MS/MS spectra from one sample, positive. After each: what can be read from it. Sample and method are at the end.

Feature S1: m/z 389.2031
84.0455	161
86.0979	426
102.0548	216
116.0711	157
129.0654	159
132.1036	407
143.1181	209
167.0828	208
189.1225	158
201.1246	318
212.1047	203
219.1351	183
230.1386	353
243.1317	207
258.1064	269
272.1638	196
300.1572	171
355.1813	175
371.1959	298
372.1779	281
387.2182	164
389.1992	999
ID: Mass differences fit NH3 to 372.1779. By mass alone: 116.0711 C5H10NO2+, 102.0548 C4H8NO2+, 84.0455 C4H6NO+. Commonly read as 84.0455 (glutamate or glutamine fragment), though other structures fit. No formula scored well. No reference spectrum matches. tR 93 s.

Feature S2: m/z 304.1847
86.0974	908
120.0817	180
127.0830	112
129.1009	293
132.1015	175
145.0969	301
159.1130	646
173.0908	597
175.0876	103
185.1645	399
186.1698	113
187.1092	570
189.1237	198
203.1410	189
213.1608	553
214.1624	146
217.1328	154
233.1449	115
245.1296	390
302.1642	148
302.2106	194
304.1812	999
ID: By mass alone: 120.0817 C8H10N+, 86.0974 C5H12N+. Commonly read as 120.0817 (phenylalanine immonium), 86.0974 (leucine or isoleucine immonium), though other structures fit. No formula scored well. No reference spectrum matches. tR 92 s.

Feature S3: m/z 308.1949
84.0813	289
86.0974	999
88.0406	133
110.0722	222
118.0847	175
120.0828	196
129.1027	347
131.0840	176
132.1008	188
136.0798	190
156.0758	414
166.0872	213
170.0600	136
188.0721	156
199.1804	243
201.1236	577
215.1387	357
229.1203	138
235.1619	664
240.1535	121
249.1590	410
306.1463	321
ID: By mass alone: 88.0406 C3H6NO2+, 86.0974 C5H12N+, 84.0813 C5H10N+. Commonly read as 86.0974 (leucine or isoleucine immonium), 84.0813 (lysine or pipecolate immonium), though other structures fit. No formula scored well. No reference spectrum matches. tR 101 s.

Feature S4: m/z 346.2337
84.0819	136	C5H10N+
86.0975	999	C5H12N+
118.0839	93
120.0803	160	C8H10N+
129.1024	205	C6H13N2O+
147.1132	114	C6H15N2O2+
148.1154	90
155.1170	90	C8H15N2O+
183.1154	106
199.1435	284	C10H19N2O2+
199.1801	336	C11H23N2O+
200.1387	251	C9H18N3O2+
215.1368	128
227.1756	617	C12H23N2O2+
228.1688	87
229.1516	157
233.1521	106
300.1525	128
328.2236	100	C16H30N3O4+
344.1340	127
344.1858	184
346.2293	190
ID: Best ion formula, uncertain: C16H32N3O5+. This scan alone may not settle the call. tR 101 s.
Chance of each structure for C16H31N3O5 [M+H]+: 0.07 Ile-Ile-Thr, CCC(C)C(N)C(=O)NC(C(=O)NC(C(=O)O)C(C)O)C(C)CC | 0.06 Leu-Ile-Thr, CCC(C)C(NC(=O)C(N)CC(C)C)C(=O)NC(C(=O)O)C(C)O | 0.04 Leu-Leu-Thr, CC(C)CC(N)C(=O)NC(CC(C)C)C(=O)NC(C(=O)O)C(C)O | 0.03 Ile-Thr-Ile, CCC(C)C(N)C(=O)NC(C(=O)NC(C(=O)O)C(C)CC)C(C)O | 0.80 not listed

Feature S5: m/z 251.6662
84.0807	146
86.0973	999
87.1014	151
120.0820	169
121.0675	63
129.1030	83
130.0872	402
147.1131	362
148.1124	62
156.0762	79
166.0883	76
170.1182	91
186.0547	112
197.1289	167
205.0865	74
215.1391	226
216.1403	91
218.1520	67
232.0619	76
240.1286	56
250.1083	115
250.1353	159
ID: No formula scored well. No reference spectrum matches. tR 96 s.

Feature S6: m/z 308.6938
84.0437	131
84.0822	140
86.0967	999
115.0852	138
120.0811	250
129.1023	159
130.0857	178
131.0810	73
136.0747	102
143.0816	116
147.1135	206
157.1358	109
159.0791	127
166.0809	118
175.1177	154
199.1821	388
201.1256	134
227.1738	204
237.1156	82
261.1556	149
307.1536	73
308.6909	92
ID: By mass alone: 86.0967 C5H12N+, 84.0822 C5H10N+. Commonly read as 86.0967 (leucine or isoleucine immonium), though other structures fit. No formula scored well. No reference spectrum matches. tR 100 s.

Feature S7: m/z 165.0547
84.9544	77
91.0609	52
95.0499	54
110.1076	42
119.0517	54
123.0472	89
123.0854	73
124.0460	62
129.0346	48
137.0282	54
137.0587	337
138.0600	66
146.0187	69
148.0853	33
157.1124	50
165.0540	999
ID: Best ion formula, uncertain: C9H9O3+. tR 97 s.

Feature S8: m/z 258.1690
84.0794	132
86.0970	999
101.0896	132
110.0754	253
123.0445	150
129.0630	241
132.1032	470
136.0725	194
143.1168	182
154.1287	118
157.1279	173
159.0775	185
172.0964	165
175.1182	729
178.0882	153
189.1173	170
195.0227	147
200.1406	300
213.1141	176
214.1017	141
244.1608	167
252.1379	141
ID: By mass alone: 132.1032 C6H14NO2+, 86.0970 C5H12N+. Commonly read as 86.0970 (leucine or isoleucine immonium), though other structures fit. No formula scored well. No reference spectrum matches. tR 90 s.

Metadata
Organism: Mus musculus
Instrument: Bruker impact HD (Q-TOF)
Preparation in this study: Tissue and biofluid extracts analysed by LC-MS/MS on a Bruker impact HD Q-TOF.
Treatment: poly(I:C) (maternal immune stimulation)
Time: embryonic day 17.5
Study: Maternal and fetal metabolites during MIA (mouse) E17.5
